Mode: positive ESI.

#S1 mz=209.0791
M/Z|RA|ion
209.0795|100|precursor
177.0549|86|
123.0806|61|C8H11O+ (CH3NaO3 lost)
149.0602|56|C9H9O2+ (H5NaO2 lost)
151.1122|40|
121.0649|38|C8H9O+ (CH5NaO3 lost)
71.0496|31|C4H7O+ (C5H7NaO3 lost)
99.0443|30|C5H7O2+ (C4H7NaO2 lost)
93.0701|28|C7H9+ (C2H5NaO4 lost)
133.1012|25|
Which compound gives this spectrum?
Ion formula probably C9H14NaO4+. This ion alone may not settle the call. Elutes at 140 s.

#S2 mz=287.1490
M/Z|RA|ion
167.0706|100|C9H11O3+ (C5H12O3 lost)
163.0757|48|
195.1019|37|C11H15O3+ (C3H8O3 lost)
213.1125|29|C11H17O4+ (C3H6O2 lost)
107.0494|28|C7H7O+ (C7H16O5 lost)
135.0806|15|C9H11O+ (C5H12O5 lost)
193.0865|5|C11H13O3+ (C3H10O3 lost)
211.0969|5|C11H15O4+ (C3H8O2 lost)
105.0700|3|
103.0544|2|
What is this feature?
Tentatively COc1cc(CCCO)cc(OC)c1OC(CO)CO (C14H22O6, [M+H]+). Likely class: Benzene and substituted derivatives. Elutes at 140 s.
Chance of each structure for C14H22O6 [M+H]+: COc1cc(CCCO)cc(OC)c1OC(CO)CO 0.68; none of these 0.32

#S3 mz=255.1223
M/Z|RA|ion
167.0707|100|C9H11O3+ (C4H8O2 lost)
255.1212|42|precursor
237.1125|19|C13H17O4+ (H2O lost)
99.0443|15|C5H7O2+ (C8H12O3 lost)
219.1020|15|C13H15O3+ (2 H2O lost)
177.0909|14|C11H13O2+ (C2H6O3 lost)
109.0651|13|C7H9O+ (C6H10O4 lost)
191.1071|13|C12H15O2+ (CH2O2 + H2O lost)
195.0651|12|C10H11O4+ (C3H8O lost)
149.0964|11|C10H13O+ (C3H6O4 lost)
What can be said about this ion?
Ion formula probably C13H19O5+. This scan alone may not settle the call. Elutes at 134 s.

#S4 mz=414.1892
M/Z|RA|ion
184.0739|100|C5H15NO4P+
104.1072|97|C5H14NO+
86.0969|17|C5H12N+
414.1904|12|precursor
354.1790|10|
291.3513|8|
362.9630|7|
136.8709|6|
89.9855|5|
Which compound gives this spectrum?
A weak lead: LPC 8:1;O2, C16H32NO9P, [M+H]+. Elutes at 125 s.

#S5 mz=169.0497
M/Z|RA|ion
141.0548|100|C7H9O3+ (CO lost)
169.0498|49|precursor
109.0286|30|C6H5O2+ (C2H4O2 lost)
126.0313|18|C6H6O3+•
109.0650|11|
81.0702|7|C6H9+ (C2O4 lost)
81.0337|6|C5H5O+ (C3H4O3 lost)
123.0806|5|
111.0443|5|C6H7O2+ (C2H2O2 lost)
141.0909|4|
Identity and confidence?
Likely formula C8H8O4 ([M+H]+, ion C8H9O4+). Elutes at 108 s.
Chance of each structure for C8H8O4 [M+H]+: 2,6-Dimethoxyquinone, COC1=CC(=O)C=C(OC)C1=O 0.30; 2,5-Dimethoxy-1,4-benzoquinone, COC1=CC(=O)C(OC)=CC1=O 0.17; 4,5-dimethoxycyclohexa-3,5-diene-1,2-dione, COC1=CC(=O)C(=O)C=C1OC 0.09; 3,5-dimethoxycyclohexa-3,5-diene-1,2-dione, COC1=CC(=O)C(=O)C(OC)=C1 0.05; none of these 0.39

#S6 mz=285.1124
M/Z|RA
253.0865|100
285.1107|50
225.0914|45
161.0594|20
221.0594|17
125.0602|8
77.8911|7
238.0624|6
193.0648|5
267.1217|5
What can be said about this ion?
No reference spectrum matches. Tentative formulas, best first: C17H17O4+ 0.94. If right, neutral C17H16O4, [M+H]+. Assuming C17H17O4+: assigned ions: 253.0865 C16H13O3+, 225.0914 C15H13O2+, 221.0594 C15H9O2+, 193.0648 C14H9O+, 161.0594 C10H9O2+, 125.0602 C7H9O2+. Neutral losses: CH4O to 253.0865, C2H4O2 to 225.0914. Elutes at 117 s.

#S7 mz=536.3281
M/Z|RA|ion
89.0599|100|C4H9O2+
133.0862|70|C6H13O3+
101.0599|42|C5H9O2+
145.0862|29|C7H13O3+
57.0341|17|C3H5O+
87.0443|11|C4H7O2+
163.0967|9|C7H15O4+
99.0443|9|C5H7O2+
207.1235|7|C9H19O5+
59.0497|6|C3H7O+
Best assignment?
Likely formula C22H46O13 ([M+NH4]+, ion C22H50NO13+). Elutes at 142 s.
Chance of each structure for C22H46O13 [M+NH4]+: OCCOCCOCCOCCOCC(O)COCC(O)COCCOCCOCCOCCO (in silico) 0.09; OCCOCCOCCOCC(O)COCCOCCOCC(O)COCCOCCOCCO (in silico) 0.05; OCCOCC(COCCO)(COCCO)COCC(COCCO)(COCCO)COCCO 0.03; none of these 0.83

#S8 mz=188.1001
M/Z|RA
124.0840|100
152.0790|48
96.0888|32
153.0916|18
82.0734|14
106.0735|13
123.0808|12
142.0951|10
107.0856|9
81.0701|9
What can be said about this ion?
Ion formula C9H15O4+; adduct and structure open. The selected precursor is its M+1 isotope peak. Elutes at 125 s.

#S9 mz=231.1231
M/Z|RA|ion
83.0858|100|C6H11+ (C5H8O5 lost)
175.0966|63|C8H15O4+ (C3H4O lost)
141.0548|49|C7H9O3+ (C4H10O2 lost)
111.0807|47|C7H11O+ (C4H8O4 lost)
157.0862|36|C8H13O3+ (C3H6O2 lost)
231.1217|30|precursor
139.0755|28|C8H11O2+ (C3H8O3 lost)
213.1120|24|C11H17O4+ (H2O lost)
55.0548|21|C4H7+ (C7H12O5 lost)
185.0807|15|C9H13O4+ (C2H6O lost)
What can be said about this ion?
Likely formula C11H18O5 ([M+H]+, ion C11H19O5+). Elutes at 144 s.
Chance of each structure for C11H18O5 [M+H]+: 8-(oxiran-2-ylmethoxy)-8-oxooctanoic acid, O=C(O)CCCCCCC(=O)OCC1CO1 0.25; none of these 0.75

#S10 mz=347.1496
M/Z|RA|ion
211.0757|100|C14H11O2+ (C5H12O4 lost)
253.0860|16|C16H13O3+ (C3H10O3 lost)
225.0908|13|C15H13O2+ (C4H10O4 lost)
275.1075|13|C19H15O2+ (H8O4 lost)
251.1069|9|C17H15O2+ (C2H8O4 lost)
185.0808|8|C9H13O4+ (C10H10O2 lost)
257.0963|6|C19H13O+ (H10O5 lost)
269.1169|5|C17H17O3+ (C2H6O3 lost)
311.1273|5|
265.1222|4|
Best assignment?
[M+H]+ of C19H22O6; a weak lead is Oc1ccc2cc1-c1cc(ccc1O)CC(O)C(O)CC(O)C(O)C2 or something close to it. Elutes at 132 s.
Chance of each structure for C19H22O6 [M+H]+: Oc1ccc2cc1-c1cc(ccc1O)CC(O)C(O)CC(O)C(O)C2 0.35; Oc1ccc2cc1-c1cc(ccc1O)CC(O)C(O)C(O)CC(O)C2 0.11; none of these 0.54

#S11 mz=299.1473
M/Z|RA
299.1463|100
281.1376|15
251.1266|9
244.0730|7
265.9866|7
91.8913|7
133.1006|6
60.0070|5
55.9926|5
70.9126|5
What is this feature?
Ion formula C13H24NaO6+; adduct and structure open. This scan alone may not settle the call. Elutes at 101 s.

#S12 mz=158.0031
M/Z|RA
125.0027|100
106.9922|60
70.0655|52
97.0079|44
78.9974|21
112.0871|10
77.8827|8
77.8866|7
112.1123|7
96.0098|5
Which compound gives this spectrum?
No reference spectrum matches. Formula: undetermined. Elutes at 107 s.

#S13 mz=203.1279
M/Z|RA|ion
139.0755|100|C8H11O2+ (C2H8O2 lost)
167.0703|23|
111.0809|20|C7H11O+ (C3H8O3 lost)
83.0859|20|C6H11+ (C4H8O4 lost)
93.0701|18|C7H9+ (C3H10O4 lost)
107.0859|9|C8H11+ (C2H8O4 lost)
55.0549|6|C4H7+ (C6H12O4 lost)
203.1278|6|precursor
129.0181|6|
121.0650|6|C8H9O+ (C2H10O3 lost)
What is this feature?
[M+H]+ of C10H18O4; a weak lead is Sebacic acid, O=C(O)CCCCCCCCC(=O)O or something close to it. Elutes at 109 s.
Chance of each structure for C10H18O4 [M+H]+: Sebacic acid, O=C(O)CCCCCCCCC(=O)O 0.44; none of these 0.56

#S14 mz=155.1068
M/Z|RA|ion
95.0493|100|C6H7O+ (C3H8O lost)
140.0469|65|
95.0857|62|C7H11+ (C2H4O2 lost)
81.0702|48|C6H9+ (C3H6O2 lost)
71.0496|45|C4H7O+ (C5H8O lost)
97.0650|34|C6H9O+ (C3H6O lost)
109.1013|32|C8H13+ (CH2O2 lost)
155.1069|31|precursor
67.0547|31|C5H7+ (C4H8O2 lost)
127.1118|29|C8H15O+ (CO lost)
Annotation?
Likely formula C9H14O2 ([M+H]+, ion C9H15O2+). Elutes at 136 s.

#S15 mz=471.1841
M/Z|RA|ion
471.1849|100|precursor
234.0869|34|C11H15NaO4+•
259.0799|11|C9H16NaO7+
185.0424|9|C6H10NaO5+
77.8931|5|
97.9004|5|
453.9585|4|
70.8838|4|
96.0599|3|
54.0158|3|
Identity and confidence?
Likely formula C20H32O11 ([M+Na]+, ion C20H32NaO11+). This scan alone may not settle the call. Elutes at 142 s.
Chance of each structure for C20H32O11 [M+Na]+: COc1cc(OC(CO)COC2OC(CO)C(O)C(O)C2O)c(OC)cc1CCCO 0.21; COc1cc(CCCO)cc(OC)c1OC(CO)COC1OC(CO)C(O)C(O)C1O (in silico) 0.14; none of these 0.65

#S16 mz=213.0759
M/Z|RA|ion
155.0705|100|C8H11O3+ (C2H2O2 lost)
140.0470|77|C7H8O3+•
163.0393|70|C9H7O3+ (CH6O2 lost)
107.0493|68|C7H7O+ (C3H6O4 lost)
167.0706|65|C9H11O3+ (CH2O2 lost)
135.0444|22|C8H7O2+ methylenedioxybenzyl or methoxybenzoyl
163.0758|14|
213.0761|13|precursor
123.0441|13|C7H7O2+ (C3H6O3 lost)
195.1019|10|
Annotation?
[M+H]+ of C10H12O5, probably Danielone, COc1cc(C(=O)CO)cc(OC)c1O. Likely class: Organooxygen compounds. Elutes at 118 s.
Chance of each structure for C10H12O5 [M+H]+: Danielone, COc1cc(C(=O)CO)cc(OC)c1O 0.74; none of these 0.26

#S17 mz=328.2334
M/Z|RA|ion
89.0600|100|C4H9O2+
283.1755|81|C12H27O7+ (C2H7N lost)
133.0860|71|C6H13O3+ (C8H21NO4 lost)
177.1122|24|C8H17O4+ (C6H17NO3 lost)
307.3047|7|
212.1524|7|
What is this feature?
Tentatively CCOCCOCCOCCOCCOCCOCCO (C14H30O7, [M+NH4]+). Likely class: Organooxygen compounds. Elutes at 94 s.
Chance of each structure for C14H30O7 [M+NH4]+: CCOCCOCCOCCOCCOCCOCCO 0.63; none of these 0.37

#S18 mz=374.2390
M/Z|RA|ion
89.0599|100|C4H9O2+
133.0861|62|C6H13O3+
101.0599|41|C5H9O2+
145.0861|29|C7H13O3+
357.2124|29|C15H33O9+ (NH3 lost)
57.0341|20|C3H5O+
151.0968|7|C6H15O4+
87.0443|7|C4H7O2+
163.0967|6|C7H15O4+
195.1231|6|C8H19O5+ (C7H17NO4 lost)
Which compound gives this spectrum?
[M+NH4]+ of C15H32O9; a weak lead is 1,3-bis[2-[2-(2-hydroxyethoxy)ethoxy]ethoxy]propan-2-ol, OCCOCCOCCOCC(O)COCCOCCOCCO or something close to it. Likely class: Glycerolipids. Elutes at 114 s.
Chance of each structure for C15H32O9 [M+NH4]+: 1,3-bis[2-[2-(2-hydroxyethoxy)ethoxy]ethoxy]propan-2-ol, OCCOCCOCCOCC(O)COCCOCCOCCO 0.32; OCCOCCOCC(COCCOCCO)OCCOCCO 0.07; OCCOCCOCCOCCOCCOCCOCC(O)CO 0.04; none of these 0.57

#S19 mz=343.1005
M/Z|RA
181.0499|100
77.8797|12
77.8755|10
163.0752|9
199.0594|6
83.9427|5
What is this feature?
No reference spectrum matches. Tentative formulas, best first: C19H19O4S+ 0.20; C13H20NaO9+ 0.13. Elutes at 95 s.

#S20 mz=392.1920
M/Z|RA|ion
213.1126|100|C11H17O4+ (C6H13NO5 lost)
167.0705|61|C9H11O3+
163.0756|42|C10H11O2+
195.1017|30|C11H15O3+ (C6H15NO6 lost)
107.0491|11|C7H7O+
135.0808|6|C9H11O+
213.1327|6|
77.8922|4|
91.8920|3|
Identity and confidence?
[M+NH4]+ of C17H26O9; a weak lead is Dihydrosyringin, COc1cc(CCCO)cc(OC)c1OC1OC(CO)C(O)C(O)C1O or something close to it. Likely class: Organooxygen compounds. Elutes at 121 s.
Chance of each structure for C17H26O9 [M+NH4]+: Dihydrosyringin, COc1cc(CCCO)cc(OC)c1OC1OC(CO)C(O)C(O)C1O 0.59; none of these 0.41

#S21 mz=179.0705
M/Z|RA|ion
147.0443|100|C9H7O2+ (CH4O lost)
119.0493|33|C8H7O+ (C2H4O2 lost)
179.0703|17|precursor
133.1015|13|
161.0967|10|
137.0961|10|
161.0601|8|C10H9O2+ (H2O lost)
107.0495|7|C7H7O+ (C3H4O2 lost)
105.0702|7|C8H9+ (C2H2O3 lost)
133.0651|7|C9H9O+ (CH2O2 lost)
Best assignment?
[M+H]+ of C10H10O3; a weak lead is Methyl 4-hydroxycinnamate, COC(=O)C=Cc1ccc(O)cc1 or something close to it. Elutes at 94 s.
Chance of each structure for C10H10O3 [M+H]+: Methyl 4-hydroxycinnamate, COC(=O)C=Cc1ccc(O)cc1 0.39; Coniferyl aldehyde, COc1cc(C=CC=O)ccc1O 0.07; none of these 0.54

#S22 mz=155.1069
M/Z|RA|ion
95.0493|100|C6H7O+ (C3H8O lost)
97.0649|69|C6H9O+ (C3H6O lost)
127.0392|66|
95.0858|56|C7H11+ (C2H4O2 lost)
109.0651|49|C7H9O+ (C2H6O lost)
140.0470|47|
109.1012|45|C8H13+ (CH2O2 lost)
155.1071|43|precursor
67.0546|40|C5H7+ (C4H8O2 lost)
99.0443|40|C5H7O2+ (C4H8 lost)
Best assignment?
Likely formula C9H14O2 ([M+H]+, ion C9H15O2+). Elutes at 100 s.

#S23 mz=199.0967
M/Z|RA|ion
140.0471|100|C7H8O3+•
95.0492|76|C6H7O+ (C4H8O3 lost)
181.0865|72|C10H13O3+ (H2O lost)
153.0913|49|C9H13O2+ (CH2O2 lost)
93.0701|41|C7H9+ (C3H6O4 lost)
135.0807|32|C9H11O+ (CH2O2 + H2O lost)
181.1223|30|
163.0757|28|C10H11O2+ (2 H2O lost)
111.0806|27|C7H11O+ (C3H4O3 lost)
71.0496|26|C4H7O+ (C6H8O3 lost)
What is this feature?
Ion formula C10H15O4+; adduct and structure open. This scan alone may not settle the call. Elutes at 138 s.

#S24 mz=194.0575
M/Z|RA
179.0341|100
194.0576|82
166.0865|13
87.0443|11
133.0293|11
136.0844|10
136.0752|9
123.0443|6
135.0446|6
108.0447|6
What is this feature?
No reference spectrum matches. Tentative formulas, best first: C6H13NO4P+ 0.18. Small ions: 123.0443 C7H7O2+, 108.0447 C6H6NO+, 87.0443 C4H7O2+. Elutes at 128 s.

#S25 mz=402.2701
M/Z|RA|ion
89.0599|100|C4H9O2+
133.0861|92|C6H13O3+
357.2126|47|C15H33O9+ (C2H7N lost)
101.0599|21|C5H9O2+
145.0862|20|C7H13O3+
177.1126|9|C8H17O4+
87.0443|8|C4H7O2+
195.1230|8|C8H19O5+
151.0968|8|C6H15O4+
57.0340|7|C3H5O+
Identity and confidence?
Likely formula C17H36O9 ([M+NH4]+, ion C17H40NO9+). Elutes at 121 s.

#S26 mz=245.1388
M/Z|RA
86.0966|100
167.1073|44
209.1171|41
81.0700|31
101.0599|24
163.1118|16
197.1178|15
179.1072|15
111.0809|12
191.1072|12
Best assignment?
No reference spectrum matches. Formula: undetermined. Neutral losses: 2 H2O to 209.1171, 3 H2O to 191.1072. Small ions: 167.1073 C10H15O2+, 111.0809 C7H11O+, 101.0599 C5H9O2+, 86.0966 C5H12N+, 81.0700 C6H9+. Possible markers: 86.0966 (leucine or isoleucine immonium). Elutes at 119 s.

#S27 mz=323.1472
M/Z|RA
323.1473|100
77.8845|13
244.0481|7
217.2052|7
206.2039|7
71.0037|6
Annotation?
Ion formula C15H24NaO6+; adduct and structure open. This scan alone may not settle the call. Elutes at 115 s.

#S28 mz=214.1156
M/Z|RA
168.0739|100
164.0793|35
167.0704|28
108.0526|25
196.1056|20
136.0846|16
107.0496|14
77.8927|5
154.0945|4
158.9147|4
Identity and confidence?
Ion formula probably C11H17O4+. The selected precursor is its M+1 isotope peak. Elutes at 126 s.

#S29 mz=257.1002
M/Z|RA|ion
257.1000|100|precursor
99.0442|27|C5H7O2+ (C5H11NaO4 lost)
137.0601|26|C8H9O2+ (C2H9NaO4 lost)
133.0650|17|C9H9O+ (CH9NaO5 lost)
123.0808|17|C8H11O+ (C2H7NaO5 lost)
141.0912|17|C8H13O2+ (C2H5NaO4 lost)
95.0493|16|C6H7O+ (C4H11NaO5 lost)
165.0910|16|C10H13O2+ (H5NaO4 lost)
221.1173|15|
125.0598|12|C7H9O2+ (C3H9NaO4 lost)
Identity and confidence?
Likely formula C10H18O6 ([M+Na]+, ion C10H18NaO6+). This ion alone may not settle the call. Elutes at 124 s.

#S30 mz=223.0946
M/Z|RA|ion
223.0945|100|precursor
123.0813|14|C8H11O+ (C2H5NaO3 lost)
165.0910|13|C10H13O2+ (H3NaO2 lost)
205.0838|11|C10H14NaO3+ (H2O lost)
121.0650|7|C8H9O+ (C2H7NaO3 lost)
95.0494|7|C6H7O+ (C4H9NaO3 lost)
135.0806|7|C9H11O+ (CH5NaO3 lost)
137.0968|6|C9H13O+ (CH3NaO3 lost)
99.0444|6|C5H7O2+ (C5H9NaO2 lost)
163.1113|6|
Annotation?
Likely formula C10H16O4 ([M+Na]+, ion C10H16NaO4+). Elutes at 106 s.

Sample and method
Species: Homo sapiens
MS platform: Q Exactive
Sample: material: skin swab
Title: Pharm vs Control Skin study
